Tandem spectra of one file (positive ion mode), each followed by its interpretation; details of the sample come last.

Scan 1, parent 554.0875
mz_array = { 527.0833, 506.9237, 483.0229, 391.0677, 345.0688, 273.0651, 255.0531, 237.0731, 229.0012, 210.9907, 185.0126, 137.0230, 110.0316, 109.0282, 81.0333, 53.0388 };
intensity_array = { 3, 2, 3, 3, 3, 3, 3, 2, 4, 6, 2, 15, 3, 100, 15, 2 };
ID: Small ions: 109.0282 C6H5O2+, 81.0333 C5H5O+. RT = 0.7 min

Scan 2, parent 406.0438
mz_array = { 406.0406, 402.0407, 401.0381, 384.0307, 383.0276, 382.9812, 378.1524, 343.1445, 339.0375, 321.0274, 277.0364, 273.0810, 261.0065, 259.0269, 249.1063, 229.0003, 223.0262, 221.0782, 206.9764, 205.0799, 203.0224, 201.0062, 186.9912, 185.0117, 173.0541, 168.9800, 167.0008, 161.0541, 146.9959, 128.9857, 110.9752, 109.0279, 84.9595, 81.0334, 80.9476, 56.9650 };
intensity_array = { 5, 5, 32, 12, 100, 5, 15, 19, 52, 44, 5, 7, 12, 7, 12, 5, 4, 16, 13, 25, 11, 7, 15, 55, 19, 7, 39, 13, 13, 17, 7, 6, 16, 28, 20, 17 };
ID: Small ions: 109.0279 C6H5O2+, 81.0334 C5H5O+. RT = 2.1 min

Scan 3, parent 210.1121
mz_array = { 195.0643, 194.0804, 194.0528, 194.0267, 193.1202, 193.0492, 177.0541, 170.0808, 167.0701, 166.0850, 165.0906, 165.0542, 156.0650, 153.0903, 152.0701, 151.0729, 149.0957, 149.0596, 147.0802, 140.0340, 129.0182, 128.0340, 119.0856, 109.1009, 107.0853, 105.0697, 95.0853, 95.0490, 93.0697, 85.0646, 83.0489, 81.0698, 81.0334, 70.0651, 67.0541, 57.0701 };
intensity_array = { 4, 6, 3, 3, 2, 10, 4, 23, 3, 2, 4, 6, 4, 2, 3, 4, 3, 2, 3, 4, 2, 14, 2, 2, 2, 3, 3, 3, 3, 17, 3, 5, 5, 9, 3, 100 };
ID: Tentative composition C11H16NO3+. RT = 2.2 min.
Fragment ions: 194.0804 C10H12NO3+ (CH4 lost) | 170.0808 C8H12NO3+ (C3H4 lost) | 165.0542 C9H9O3+ (C2H7N lost) | 156.0650 C7H10NO3+ (C4H6 lost) | 128.0340 C5H6NO3+ (C6H10 lost) | 85.0646 C5H9O+ (C6H7NO2 lost) | 81.0698 C6H9+ (C5H7NO3 lost) | 81.0334 C5H5O+ (C6H11NO2 lost) | 70.0651 C4H8N+ (C7H8O3 lost) | 57.0701 C4H9+ (C7H7NO3 lost)

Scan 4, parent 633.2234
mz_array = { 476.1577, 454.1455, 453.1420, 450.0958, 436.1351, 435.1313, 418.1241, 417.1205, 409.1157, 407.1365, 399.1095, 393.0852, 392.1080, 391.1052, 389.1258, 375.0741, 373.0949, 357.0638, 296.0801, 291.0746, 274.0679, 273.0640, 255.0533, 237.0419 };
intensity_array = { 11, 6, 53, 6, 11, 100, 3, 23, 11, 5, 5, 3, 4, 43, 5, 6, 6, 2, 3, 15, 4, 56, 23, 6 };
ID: Tentative composition C26H41N4O10S2+. This ion alone may not settle the call. RT = 2.9 min.
Fragment ions: 476.1577 C20H30NO10S+ (C6H11N3S lost) | 453.1420 C19H25N4O7S+ (C7H16O3S lost) | 417.1205 C18H25O9S+ | 399.1095 C18H23O8S+ | 375.0741 C15H19O9S+ | 373.0949 C16H21O8S+ | 237.0419 C8H13O6S+

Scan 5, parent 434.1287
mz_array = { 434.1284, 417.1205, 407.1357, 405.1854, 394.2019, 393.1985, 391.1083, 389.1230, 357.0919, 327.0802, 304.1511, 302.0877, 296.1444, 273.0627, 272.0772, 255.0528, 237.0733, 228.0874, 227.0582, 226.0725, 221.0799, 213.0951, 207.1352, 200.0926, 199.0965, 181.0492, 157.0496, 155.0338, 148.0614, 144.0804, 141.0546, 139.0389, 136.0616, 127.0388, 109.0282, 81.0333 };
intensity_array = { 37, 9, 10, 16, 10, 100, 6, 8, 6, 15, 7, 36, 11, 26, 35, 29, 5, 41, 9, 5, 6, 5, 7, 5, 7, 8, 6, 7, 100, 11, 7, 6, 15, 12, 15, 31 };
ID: Losses from the precursor: C5H8O4 to 302.0877, C6H10O5 to 272.0772. Small ions: 157.0496 C7H9O4+, 155.0338 C7H7O4+, 148.0614 C6H6N5+, 144.0804 C10H10N+, 141.0546 C7H9O3+, 139.0389 C7H7O3+, 136.0616 C5H6N5+, 127.0388 C6H7O3+, 109.0282 C6H5O2+, 81.0333 C5H5O+. RT = 2.9 min

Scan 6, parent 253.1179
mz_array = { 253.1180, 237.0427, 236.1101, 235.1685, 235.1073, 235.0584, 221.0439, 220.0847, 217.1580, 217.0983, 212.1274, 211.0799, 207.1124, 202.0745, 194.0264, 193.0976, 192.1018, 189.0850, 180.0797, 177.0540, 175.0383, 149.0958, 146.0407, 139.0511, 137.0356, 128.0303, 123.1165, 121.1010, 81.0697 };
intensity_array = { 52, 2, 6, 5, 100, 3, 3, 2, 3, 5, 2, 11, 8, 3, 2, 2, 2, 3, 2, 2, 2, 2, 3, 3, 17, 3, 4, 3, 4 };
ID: C12H17N2O4+; most likely C12H16N2O4 as [M+H]+. No structure assigned. This scan alone may not settle the call. RT = 3.0 min.
Fragment ions: 253.1180 C12H17N2O4+ precursor | 235.1073 C12H15N2O3+ (H2O lost) | 207.1124 C11H15N2O2+ (CH2O2 lost)

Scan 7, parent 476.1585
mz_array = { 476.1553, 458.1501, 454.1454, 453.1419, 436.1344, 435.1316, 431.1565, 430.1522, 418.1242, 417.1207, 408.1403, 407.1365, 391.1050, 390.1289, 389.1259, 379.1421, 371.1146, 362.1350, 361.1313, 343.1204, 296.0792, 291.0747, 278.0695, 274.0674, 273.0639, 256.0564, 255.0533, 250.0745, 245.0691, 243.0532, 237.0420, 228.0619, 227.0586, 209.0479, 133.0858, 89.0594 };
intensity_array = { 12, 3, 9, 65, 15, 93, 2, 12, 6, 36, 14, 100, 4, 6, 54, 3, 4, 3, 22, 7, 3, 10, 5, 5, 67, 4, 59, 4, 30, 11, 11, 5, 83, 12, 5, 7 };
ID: Losses from the precursor: CH2O2 to 430.1522. Small ions: 133.0858 C6H13O3+, 89.0594 C4H9O2+. RT = 3.0 min

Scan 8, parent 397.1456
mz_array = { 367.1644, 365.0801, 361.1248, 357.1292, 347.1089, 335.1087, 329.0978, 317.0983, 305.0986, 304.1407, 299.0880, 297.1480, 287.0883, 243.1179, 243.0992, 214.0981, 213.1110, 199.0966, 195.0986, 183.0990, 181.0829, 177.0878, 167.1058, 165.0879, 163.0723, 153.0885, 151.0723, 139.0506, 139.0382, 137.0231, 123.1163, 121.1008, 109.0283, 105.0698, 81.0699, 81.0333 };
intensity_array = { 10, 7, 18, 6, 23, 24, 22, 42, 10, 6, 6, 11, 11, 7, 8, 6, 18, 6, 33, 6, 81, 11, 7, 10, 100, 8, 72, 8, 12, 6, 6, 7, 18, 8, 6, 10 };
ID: Tentative composition C17H26NaO9+. RT = 3.1 min.
Fragment ions: 335.1087 C15H20NaO7+ (C2H6O2 lost) | 305.0986 C14H18NaO6+ (C3H8O3 lost) | 243.0992 C13H16NaO3+ (C4H10O6 lost) | 213.1110 C11H17O4+ (C6H9NaO5 lost) | 199.0966 C10H15O4+ (C7H11NaO5 lost) | 195.0986 C9H16NaO3+ | 183.0990 C8H16NaO3+ | 181.0829 C8H14NaO3+ | 177.0878 C9H14NaO2+ | 167.1058 C10H15O2+ | 165.0879 C8H14NaO2+ | 163.0723 C8H12NaO2+ | 153.0885 C7H14NaO2+ | 151.0723 C7H12NaO2+ | 139.0382 C7H7O3+ | 137.0231 C7H5O3+ | 123.1163 C9H15+ | 109.0283 C6H5O2+ | 105.0698 C8H9+ | 81.0699 C6H9+ | 81.0333 C5H5O+
Candidates for C17H26O9 [M+Na]+, with the chance of each: 8-Epideoxyloganin, COC(=O)C1=COC(OC2OC(CO)C(O)C(O)C2O)C2C(C)CCC12, p=0.10 | not listed, p=0.90

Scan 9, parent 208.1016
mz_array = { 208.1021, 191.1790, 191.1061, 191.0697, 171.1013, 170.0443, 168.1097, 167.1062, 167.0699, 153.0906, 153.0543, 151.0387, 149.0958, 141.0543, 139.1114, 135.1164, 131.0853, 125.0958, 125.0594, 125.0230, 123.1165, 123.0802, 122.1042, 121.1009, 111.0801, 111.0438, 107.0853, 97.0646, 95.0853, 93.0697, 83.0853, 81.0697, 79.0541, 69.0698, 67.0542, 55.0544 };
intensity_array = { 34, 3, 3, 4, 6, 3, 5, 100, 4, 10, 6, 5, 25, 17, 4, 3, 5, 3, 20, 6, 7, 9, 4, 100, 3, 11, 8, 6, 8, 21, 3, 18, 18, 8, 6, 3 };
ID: Small ions: 69.0698 C5H9+. RT = 3.4 min

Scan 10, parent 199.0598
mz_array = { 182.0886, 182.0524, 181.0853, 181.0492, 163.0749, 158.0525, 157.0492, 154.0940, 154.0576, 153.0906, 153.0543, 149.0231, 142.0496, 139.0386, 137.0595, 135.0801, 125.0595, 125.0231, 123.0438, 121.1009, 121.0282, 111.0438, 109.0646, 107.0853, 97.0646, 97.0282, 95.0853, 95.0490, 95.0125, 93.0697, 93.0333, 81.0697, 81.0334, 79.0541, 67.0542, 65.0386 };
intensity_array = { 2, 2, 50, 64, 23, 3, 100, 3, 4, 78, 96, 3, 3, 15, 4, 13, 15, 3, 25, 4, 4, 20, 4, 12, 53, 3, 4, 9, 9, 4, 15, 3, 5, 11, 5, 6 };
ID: Ion formula C9H11O5+; adduct and structure open. This scan alone may not settle the call. RT = 3.7 min.
Fragment ions: 181.0492 C9H9O4+ (H2O lost) | 157.0492 C7H9O4+ (C2H2O lost) | 153.0543 C8H9O3+ (CH2O2 lost) | 139.0386 C7H7O3+ (C2H4O2 lost) | 137.0595 C8H9O2+ (CH2O3 lost) | 125.0595 C7H9O2+ (C2H2O3 lost) | 123.0438 C7H7O2+ (C2H4O3 lost) | 121.0282 C7H5O2+ (C2H6O3 lost) | 111.0438 C6H7O2+ (C3H4O3 lost) | 97.0646 C6H9O+ (C3H2O4 lost) | 95.0490 C6H7O+ (C3H4O4 lost) | 95.0125 C5H3O2+ (C4H8O3 lost) | 93.0697 C7H9+ (C2H2O5 lost) | 93.0333 C6H5O+ (C3H6O4 lost) | 81.0334 C5H5O+ (C4H6O4 lost) | 79.0541 C6H7+ (C3H4O5 lost) | 67.0542 C5H7+ (C4H4O5 lost) | 65.0386 C5H5+ (C4H6O5 lost)

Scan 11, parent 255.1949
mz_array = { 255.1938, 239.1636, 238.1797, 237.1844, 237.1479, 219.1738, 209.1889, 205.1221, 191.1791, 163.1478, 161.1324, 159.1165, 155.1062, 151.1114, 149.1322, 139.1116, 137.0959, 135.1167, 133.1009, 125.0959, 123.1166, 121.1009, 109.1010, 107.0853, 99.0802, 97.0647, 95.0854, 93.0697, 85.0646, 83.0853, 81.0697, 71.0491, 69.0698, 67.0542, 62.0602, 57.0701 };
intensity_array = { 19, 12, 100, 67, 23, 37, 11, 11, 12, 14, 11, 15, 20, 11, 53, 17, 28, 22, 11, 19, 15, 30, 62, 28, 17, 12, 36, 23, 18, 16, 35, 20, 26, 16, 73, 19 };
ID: C15H27O3+; most likely C15H26O3 as [M+H]+. No structure assigned. RT = 4.4 min.
Fragment ions: 255.1938 C15H27O3+ precursor | 239.1636 C14H23O3+ (CH4 lost) | 237.1844 C15H25O2+ (H2O lost) | 219.1738 C15H23O+ (2 H2O lost) | 209.1889 C14H25O+ (CH2O2 lost) | 191.1791 C14H23+ (CH2O2 + H2O lost) | 163.1478 C12H19+ (C3H8O3 lost) | 161.1324 C12H17+ (C3H10O3 lost) | 159.1165 C12H15+ (C3H12O3 lost) | 155.1062 C9H15O2+ (C6H12O lost) | 151.1114 C10H15O+ (C5H12O2 lost) | 149.1322 C11H17+ (C4H10O3 lost) | 139.1116 C9H15O+ (C6H12O2 lost) | 137.0959 C9H13O+ (C6H14O2 lost) | 135.1167 C10H15+ (C5H12O3 lost) | 133.1009 C10H13+ (C5H14O3 lost) | 125.0959 C8H13O+ (C7H14O2 lost) | 123.1166 C9H15+ (C6H12O3 lost) | 109.1010 C8H13+ (C7H14O3 lost) | 107.0853 C8H11+ (C7H16O3 lost) | 99.0802 C6H11O+ (C9H16O2 lost) | 97.0647 C6H9O+ (C9H18O2 lost) | 95.0854 C7H11+ (C8H16O3 lost) | 93.0697 C7H9+ (C8H18O3 lost) | 85.0646 C5H9O+ (C10H18O2 lost) | 83.0853 C6H11+ (C9H16O3 lost) | 81.0697 C6H9+ (C9H18O3 lost) | 71.0491 C4H7O+ (C11H20O2 lost) | 69.0698 C5H9+ (C10H18O3 lost) | 67.0542 C5H7+ (C10H20O3 lost) | 57.0701 C4H9+ (C11H18O3 lost)

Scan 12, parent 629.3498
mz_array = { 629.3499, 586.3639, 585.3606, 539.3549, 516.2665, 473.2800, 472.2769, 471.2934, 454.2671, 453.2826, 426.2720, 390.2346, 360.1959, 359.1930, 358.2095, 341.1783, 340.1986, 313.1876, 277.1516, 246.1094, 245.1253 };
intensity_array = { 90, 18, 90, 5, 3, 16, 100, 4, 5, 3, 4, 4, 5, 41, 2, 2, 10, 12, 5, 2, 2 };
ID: C31H50N4NaO8+; most likely C31H50N4O8 as [M+Na]+. No structure assigned. Class: Carboxylic acids and derivatives. RT = 5.1 min.
Fragment ions: 629.3499 C31H50N4NaO8+ precursor | 585.3606 C30H50N4NaO6+ (CO2 lost) | 539.3549 C29H48N4NaO4+ (C2H2O4 lost) | 472.2769 C24H39N3NaO5+ (C7H11NO3 lost) | 454.2671 C24H37N3NaO4+ (C7H13NO4 lost) | 426.2720 C23H37N3NaO3+ | 390.2346 C19H33N3NaO4+ | 359.1930 C18H28N2NaO4+ | 340.1986 C18H27N3NaO2+ | 313.1876 C17H26N2NaO2+ | 277.1516 C13H22N2NaO3+

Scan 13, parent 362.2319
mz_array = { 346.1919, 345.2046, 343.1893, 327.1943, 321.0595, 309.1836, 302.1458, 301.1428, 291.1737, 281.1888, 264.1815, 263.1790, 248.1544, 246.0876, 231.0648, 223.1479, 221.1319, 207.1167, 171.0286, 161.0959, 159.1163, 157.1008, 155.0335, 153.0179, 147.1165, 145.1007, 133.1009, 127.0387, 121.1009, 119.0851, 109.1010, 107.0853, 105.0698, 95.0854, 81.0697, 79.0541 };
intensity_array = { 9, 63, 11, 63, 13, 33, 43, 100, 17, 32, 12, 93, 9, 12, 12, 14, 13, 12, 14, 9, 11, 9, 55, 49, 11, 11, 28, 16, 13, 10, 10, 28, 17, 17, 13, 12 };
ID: Tentative composition C21H32NO4+. RT = 5.1 min.
Fragment ions: 345.2046 C21H29O4+ (NH3 lost) | 327.1943 C21H27O3+ (H2O + NH3 lost) | 309.1836 C21H25O2+ (2 H2O + NH3 lost) | 291.1737 C21H23O+ (H9NO3 lost) | 281.1888 C20H25O+ (CH7NO3 lost) | 263.1790 C20H23+ (CH9NO4 lost) | 246.0876 C14H14O4+• | 161.0959 C11H13O+ | 159.1163 C12H15+ | 157.1008 C12H13+ | 155.0335 C7H7O4+ | 153.0179 C7H5O4+ | 147.1165 C11H15+ | 145.1007 C11H13+ | 133.1009 C10H13+ | 127.0387 C6H7O3+ | 119.0851 C9H11+ | 109.1010 C8H13+ | 107.0853 C8H11+ | 105.0698 C8H9+ | 95.0854 C7H11+ | 81.0697 C6H9+ | 79.0541 C6H7+

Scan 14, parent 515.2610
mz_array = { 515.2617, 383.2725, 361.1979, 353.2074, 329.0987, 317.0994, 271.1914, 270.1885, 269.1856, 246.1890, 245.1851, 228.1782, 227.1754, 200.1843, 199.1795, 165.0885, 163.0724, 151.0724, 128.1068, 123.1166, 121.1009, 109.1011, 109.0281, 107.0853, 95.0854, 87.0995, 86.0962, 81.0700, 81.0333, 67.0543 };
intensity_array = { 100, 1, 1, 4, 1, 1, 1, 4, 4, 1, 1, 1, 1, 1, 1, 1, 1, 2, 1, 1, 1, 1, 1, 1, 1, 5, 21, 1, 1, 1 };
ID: Small ions: 109.0281 C6H5O2+, 86.0962 C5H12N+, 81.0333 C5H5O+. RT = 5.3 min

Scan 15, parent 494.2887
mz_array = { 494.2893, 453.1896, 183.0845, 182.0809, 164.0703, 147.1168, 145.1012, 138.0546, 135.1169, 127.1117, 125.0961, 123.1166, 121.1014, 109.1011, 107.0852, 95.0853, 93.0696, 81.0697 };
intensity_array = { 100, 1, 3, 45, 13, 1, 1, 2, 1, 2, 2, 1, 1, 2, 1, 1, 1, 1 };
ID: Candidate ion formulas, none certain: C30H40NO5+ 0.83. If C30H40NO5+: assigned ions: 182.0809 C9H12NO3+, 164.0703 C9H10NO2+, 138.0546 C7H8NO2+, 127.1117 C8H15O+. RT = 5.5 min

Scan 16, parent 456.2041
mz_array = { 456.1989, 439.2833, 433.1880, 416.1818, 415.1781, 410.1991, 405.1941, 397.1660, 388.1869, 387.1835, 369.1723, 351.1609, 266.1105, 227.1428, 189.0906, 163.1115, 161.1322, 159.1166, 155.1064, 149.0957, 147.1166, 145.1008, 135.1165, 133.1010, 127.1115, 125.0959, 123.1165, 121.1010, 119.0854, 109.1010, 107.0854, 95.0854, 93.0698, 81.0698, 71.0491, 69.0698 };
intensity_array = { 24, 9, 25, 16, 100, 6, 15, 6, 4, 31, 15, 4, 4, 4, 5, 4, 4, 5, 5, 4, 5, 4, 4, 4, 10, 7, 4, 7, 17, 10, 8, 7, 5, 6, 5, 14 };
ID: Candidate ion formulas, none certain: C22H34NO7S+ 0.80. If right, neutral C22H33NO7S, [M+H]+. If C22H34NO7S+: main product ions: 415.1781 C20H31O7S+, 410.1991 C21H32NO5S+, 397.1660 C20H29O6S+, 387.1835 C19H31O6S+, 369.1723 C19H29O5S+, 227.1428 C16H19O+, 189.0906 C12H13O2+, 161.1322 C12H17+, 159.1166 C12H15+, 155.1064 C9H15O2+, 149.0957 C10H13O+, 147.1166 C11H15+, 145.1008 C11H13+, 135.1165 C10H15+, 133.1010 C10H13+, 127.1115 C8H15O+, 125.0959 C8H13O+, 123.1165 C9H15+, 119.0854 C9H11+, 109.1010 C8H13+, 107.0854 C8H11+, 95.0854 C7H11+, 93.0698 C7H9+, 81.0698 C6H9+, 71.0491 C4H7O+, 69.0698 C5H9+. RT = 6.3 min

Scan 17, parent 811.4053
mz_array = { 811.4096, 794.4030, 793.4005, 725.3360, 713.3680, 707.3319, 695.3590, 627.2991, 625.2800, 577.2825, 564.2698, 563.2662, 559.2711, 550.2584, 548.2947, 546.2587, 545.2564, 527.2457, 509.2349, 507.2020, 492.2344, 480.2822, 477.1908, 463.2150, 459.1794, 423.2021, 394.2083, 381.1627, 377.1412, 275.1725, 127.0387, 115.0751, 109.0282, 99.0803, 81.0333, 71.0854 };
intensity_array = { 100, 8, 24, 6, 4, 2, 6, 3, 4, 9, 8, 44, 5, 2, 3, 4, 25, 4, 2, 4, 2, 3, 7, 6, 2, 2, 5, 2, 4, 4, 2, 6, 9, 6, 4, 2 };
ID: Small ions: 127.0387 C6H7O3+, 115.0751 C6H11O2+, 109.0282 C6H5O2+, 99.0803 C6H11O+, 81.0333 C5H5O+, 71.0854 C5H11+. RT = 6.5 min

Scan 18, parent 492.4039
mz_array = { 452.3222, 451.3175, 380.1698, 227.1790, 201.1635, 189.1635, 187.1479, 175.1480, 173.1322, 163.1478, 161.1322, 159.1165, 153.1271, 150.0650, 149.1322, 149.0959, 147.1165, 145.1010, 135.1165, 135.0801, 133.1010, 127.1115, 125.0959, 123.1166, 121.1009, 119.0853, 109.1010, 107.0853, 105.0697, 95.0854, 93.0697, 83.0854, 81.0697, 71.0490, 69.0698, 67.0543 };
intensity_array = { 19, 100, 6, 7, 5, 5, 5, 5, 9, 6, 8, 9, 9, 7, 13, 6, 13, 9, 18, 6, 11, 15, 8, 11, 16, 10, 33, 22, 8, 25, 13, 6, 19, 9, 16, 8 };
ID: C30H54NO4+; most likely C30H50O4 as [M+NH4]+. No structure assigned. Class: Prenol lipids. RT = 8.2 min.
Fragment ions: 227.1790 C17H23+ | 201.1635 C15H21+ | 189.1635 C14H21+ | 187.1479 C14H19+ | 175.1480 C13H19+ | 173.1322 C13H17+ | 163.1478 C12H19+ | 161.1322 C12H17+ | 159.1165 C12H15+ | 153.1271 C10H17O+ | 149.1322 C11H17+ | 149.0959 C10H13O+ | 147.1165 C11H15+ | 145.1010 C11H13+ | 135.1165 C10H15+ | 135.0801 C9H11O+ | 133.1010 C10H13+ | 127.1115 C8H15O+ | 125.0959 C8H13O+ | 123.1166 C9H15+ | 119.0853 C9H11+ | 109.1010 C8H13+ | 107.0853 C8H11+ | 105.0697 C8H9+ | 95.0854 C7H11+ | 93.0697 C7H9+ | 83.0854 C6H11+ | 81.0697 C6H9+ | 71.0490 C4H7O+ | 69.0698 C5H9+ | 67.0543 C5H7+

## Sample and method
Organism or sample type: Alternaria
Mass spectrometer: Q Exactive
Preparation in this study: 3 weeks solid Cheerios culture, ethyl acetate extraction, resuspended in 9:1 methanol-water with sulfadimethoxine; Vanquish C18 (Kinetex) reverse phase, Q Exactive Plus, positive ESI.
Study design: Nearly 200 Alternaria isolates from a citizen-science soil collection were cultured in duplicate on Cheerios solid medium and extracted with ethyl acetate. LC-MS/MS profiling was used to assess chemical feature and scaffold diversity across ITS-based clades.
Sample: material: fungal culture extract; extract: ethyl acetate; time: 3 weeks; method: C18 reverse phase, positive ESI, Q Exactive
Title: Chemical and Genetic Fungal Diversity
Accession: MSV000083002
